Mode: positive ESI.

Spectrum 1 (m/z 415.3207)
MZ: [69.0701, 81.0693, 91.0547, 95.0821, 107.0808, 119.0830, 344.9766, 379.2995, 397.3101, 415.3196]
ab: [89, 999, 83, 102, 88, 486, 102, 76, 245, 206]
label: ["C5H9+", "C6H9+", null, null, null, null, null, null, null, "C27H43O3+ (precursor)"]
ID: Ion formula probably C27H43O3+. Another ion of the same compound would help confirm this. (p = 0.90). Eluted at 1250 s.

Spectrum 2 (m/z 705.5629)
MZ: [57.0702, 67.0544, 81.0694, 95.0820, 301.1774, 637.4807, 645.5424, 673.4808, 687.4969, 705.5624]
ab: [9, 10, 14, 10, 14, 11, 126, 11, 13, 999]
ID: Ion formula probably C39H79NO7P+. The selected precursor is its M+1 isotope peak. (p = 0.63). Eluted at 1260 s.

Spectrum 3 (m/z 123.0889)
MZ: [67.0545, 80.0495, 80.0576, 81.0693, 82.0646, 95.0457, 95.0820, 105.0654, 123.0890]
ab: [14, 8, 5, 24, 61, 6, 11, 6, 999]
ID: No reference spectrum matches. No formula scored well. Eluted at 1255 s.

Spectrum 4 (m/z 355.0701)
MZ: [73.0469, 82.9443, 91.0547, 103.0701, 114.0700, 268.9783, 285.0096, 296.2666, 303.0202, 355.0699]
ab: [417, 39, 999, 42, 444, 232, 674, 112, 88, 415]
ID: Reads as siloxane background ion. (p = 0.95). Eluted at 1252 s.

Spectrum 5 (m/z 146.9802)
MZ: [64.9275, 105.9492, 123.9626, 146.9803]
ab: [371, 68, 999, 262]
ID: Likely magnesium adduct ion: MgC2H4N2O2Cl+. (p = 0.69). Eluted at 1255 s.

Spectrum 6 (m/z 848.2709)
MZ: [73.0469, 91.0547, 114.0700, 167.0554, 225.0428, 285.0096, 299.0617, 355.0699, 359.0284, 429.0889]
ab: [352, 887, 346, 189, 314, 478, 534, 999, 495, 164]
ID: Reads as siloxane background ion. (p = 0.95). Eluted at 1260 s.

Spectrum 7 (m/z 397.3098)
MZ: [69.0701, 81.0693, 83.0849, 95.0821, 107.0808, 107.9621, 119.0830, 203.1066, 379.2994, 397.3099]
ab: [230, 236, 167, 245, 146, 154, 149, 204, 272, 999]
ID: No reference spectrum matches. No formula scored well. Fragments with one fitting formula: 107.0808 C3H11N2O2+, 83.0849 C6H11+, 81.0693 C6H9+. Eluted at 1253 s.

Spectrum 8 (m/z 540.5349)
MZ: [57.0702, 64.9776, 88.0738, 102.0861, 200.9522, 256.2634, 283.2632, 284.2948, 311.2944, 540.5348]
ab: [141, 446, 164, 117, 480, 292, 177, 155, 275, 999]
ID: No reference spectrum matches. No formula scored well. Eluted at 1246 s.

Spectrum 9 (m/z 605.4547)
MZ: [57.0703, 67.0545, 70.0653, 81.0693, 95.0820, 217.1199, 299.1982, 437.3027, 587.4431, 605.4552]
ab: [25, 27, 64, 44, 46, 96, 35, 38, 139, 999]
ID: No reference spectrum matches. No formula scored well. Fragments with one fitting formula: 81.0693 C6H9+. Eluted at 1263 s.

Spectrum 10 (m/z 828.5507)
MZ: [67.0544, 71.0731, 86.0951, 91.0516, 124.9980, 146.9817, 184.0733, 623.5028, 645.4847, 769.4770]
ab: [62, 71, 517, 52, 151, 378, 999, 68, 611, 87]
label: ["C5H7+", null, "C5H12N+", null, null, "C2H5NaO4P+", null, null, "C43H65O4+", null]
ID: Ion formula probably C46H80NNaO8P+. (p = 0.85). Eluted at 1238 s.

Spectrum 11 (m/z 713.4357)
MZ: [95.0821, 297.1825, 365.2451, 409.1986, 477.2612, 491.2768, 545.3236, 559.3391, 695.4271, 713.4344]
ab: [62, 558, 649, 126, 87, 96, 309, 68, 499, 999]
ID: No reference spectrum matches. No formula scored well. Eluted at 1260 s.

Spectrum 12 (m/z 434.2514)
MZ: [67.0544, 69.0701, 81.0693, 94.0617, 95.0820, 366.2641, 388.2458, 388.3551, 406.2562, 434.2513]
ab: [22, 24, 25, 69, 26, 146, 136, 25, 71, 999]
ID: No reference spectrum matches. No formula scored well. Fragments with one fitting formula: 81.0693 C6H9+. Eluted at 1264 s.

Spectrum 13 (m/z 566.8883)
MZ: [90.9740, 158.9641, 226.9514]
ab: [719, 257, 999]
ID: Reads as inorganic or metal-containing ion. (p = 0.80). Eluted at 1240 s.

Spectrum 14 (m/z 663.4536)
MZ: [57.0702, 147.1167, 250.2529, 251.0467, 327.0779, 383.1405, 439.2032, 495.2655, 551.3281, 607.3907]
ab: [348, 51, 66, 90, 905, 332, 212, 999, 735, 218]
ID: Ion formula probably C42H64O4P+. This spectrum alone may not be enough to confirm it. Eluted at 1252 s.

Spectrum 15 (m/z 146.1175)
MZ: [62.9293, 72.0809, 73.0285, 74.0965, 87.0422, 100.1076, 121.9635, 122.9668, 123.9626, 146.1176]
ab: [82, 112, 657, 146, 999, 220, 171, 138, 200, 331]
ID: Composition C7H16NO2+; not identified further. Some main peaks are unassigned, so the spectrum may be mixed. Eluted at 1264 s.

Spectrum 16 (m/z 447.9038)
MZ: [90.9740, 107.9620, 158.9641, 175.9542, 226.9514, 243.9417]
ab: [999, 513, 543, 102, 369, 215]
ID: Reads as inorganic or metal-containing ion. (p = 0.80). Eluted at 1246 s.

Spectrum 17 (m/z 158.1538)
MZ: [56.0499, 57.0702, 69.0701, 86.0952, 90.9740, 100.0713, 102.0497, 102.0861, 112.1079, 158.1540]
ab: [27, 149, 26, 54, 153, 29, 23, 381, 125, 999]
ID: Ion C9H20NO+, likely [M+H]+ of C9H19NO; structure open. Eluted at 1253 s.

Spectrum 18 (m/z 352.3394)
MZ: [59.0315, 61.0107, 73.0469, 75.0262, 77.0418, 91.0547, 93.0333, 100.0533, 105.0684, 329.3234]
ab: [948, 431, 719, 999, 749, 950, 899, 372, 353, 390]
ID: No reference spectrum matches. No formula scored well. Fragments with one fitting formula: 93.0333 C6H5O+. Eluted at 1238 s.

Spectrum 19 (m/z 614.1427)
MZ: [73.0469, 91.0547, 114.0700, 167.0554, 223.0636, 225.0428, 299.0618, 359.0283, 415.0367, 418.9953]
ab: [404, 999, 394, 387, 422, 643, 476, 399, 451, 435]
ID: Reads as siloxane background ion. (p = 0.95). Eluted at 1242 s.

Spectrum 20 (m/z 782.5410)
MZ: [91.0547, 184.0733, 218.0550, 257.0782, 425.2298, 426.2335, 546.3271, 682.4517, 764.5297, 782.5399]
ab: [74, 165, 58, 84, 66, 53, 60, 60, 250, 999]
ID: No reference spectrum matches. No formula scored well. Eluted at 1251 s.

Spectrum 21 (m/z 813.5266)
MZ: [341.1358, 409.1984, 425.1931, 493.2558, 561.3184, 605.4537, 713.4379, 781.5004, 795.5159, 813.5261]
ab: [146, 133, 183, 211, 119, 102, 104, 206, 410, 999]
label: ["C20H21O5+", "C25H29O5+", "C25H29O6+", "C30H37O6+", "C35H45O6+", "C40H61O4+", null, null, null, "C49H74NaO8+ (precursor)"]
ID: Ion formula probably C49H74NaO8+. (p = 0.58). Eluted at 1259 s.

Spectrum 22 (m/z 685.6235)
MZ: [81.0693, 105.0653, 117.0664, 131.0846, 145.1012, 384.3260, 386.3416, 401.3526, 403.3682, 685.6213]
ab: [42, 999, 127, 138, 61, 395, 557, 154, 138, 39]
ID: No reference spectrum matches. No formula scored well. Fragments with one fitting formula: 131.0846 C10H11+, 105.0653 C3H9N2O2+. Eluted at 1261 s.

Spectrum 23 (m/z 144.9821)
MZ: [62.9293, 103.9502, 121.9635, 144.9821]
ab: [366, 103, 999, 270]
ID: Reads as inorganic or metal-containing ion. (p = 0.80). Eluted at 1245 s.

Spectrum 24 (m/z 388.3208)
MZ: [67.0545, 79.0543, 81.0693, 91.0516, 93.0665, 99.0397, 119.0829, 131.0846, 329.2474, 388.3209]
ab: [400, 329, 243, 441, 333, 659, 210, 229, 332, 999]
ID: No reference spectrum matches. No formula scored well. Fragments with one fitting formula: 131.0846 C10H11+, 81.0693 C6H9+. Eluted at 1247 s.

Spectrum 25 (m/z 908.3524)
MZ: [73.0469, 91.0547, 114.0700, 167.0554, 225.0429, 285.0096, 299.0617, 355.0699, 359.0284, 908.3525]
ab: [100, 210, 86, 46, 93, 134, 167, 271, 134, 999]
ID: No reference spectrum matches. No formula scored well. Fragments with one fitting formula: 167.0554 C6H7N4O2+. Eluted at 1245 s.

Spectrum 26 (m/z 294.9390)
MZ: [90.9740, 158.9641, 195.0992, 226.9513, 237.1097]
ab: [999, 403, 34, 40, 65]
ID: Reads as inorganic or metal-containing ion. (p = 0.80). Eluted at 1262 s.

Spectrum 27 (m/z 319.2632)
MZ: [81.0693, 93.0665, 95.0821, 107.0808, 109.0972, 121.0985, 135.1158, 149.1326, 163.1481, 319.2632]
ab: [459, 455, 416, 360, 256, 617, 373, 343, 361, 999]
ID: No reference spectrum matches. No formula scored well. Fragments with one fitting formula: 135.1158 C10H15+, 107.0808 C3H11N2O2+, 81.0693 C6H9+. Eluted at 1242 s.

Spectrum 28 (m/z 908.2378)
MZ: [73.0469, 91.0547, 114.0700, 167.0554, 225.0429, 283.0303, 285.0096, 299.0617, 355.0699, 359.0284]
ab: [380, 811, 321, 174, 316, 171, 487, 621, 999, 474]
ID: Reads as siloxane background ion. (p = 0.95). Eluted at 1238 s.

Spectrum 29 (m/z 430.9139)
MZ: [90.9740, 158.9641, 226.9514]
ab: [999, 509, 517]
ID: Likely salt cluster ion: C6H6O12Na7+. (p = 0.84). Eluted at 1264 s.

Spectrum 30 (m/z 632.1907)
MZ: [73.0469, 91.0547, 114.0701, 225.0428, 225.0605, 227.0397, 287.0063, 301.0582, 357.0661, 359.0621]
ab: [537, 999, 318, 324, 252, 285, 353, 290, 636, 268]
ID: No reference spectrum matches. No formula scored well. Eluted at 1238 s.

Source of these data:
Organism: Caenorhabditis elegans
Mass spectrometer: Q Exactive HF
Sample metadata: material: worm body (endo-metabolome); genotype: cest-33 mutant; method: positive ion mode
Title: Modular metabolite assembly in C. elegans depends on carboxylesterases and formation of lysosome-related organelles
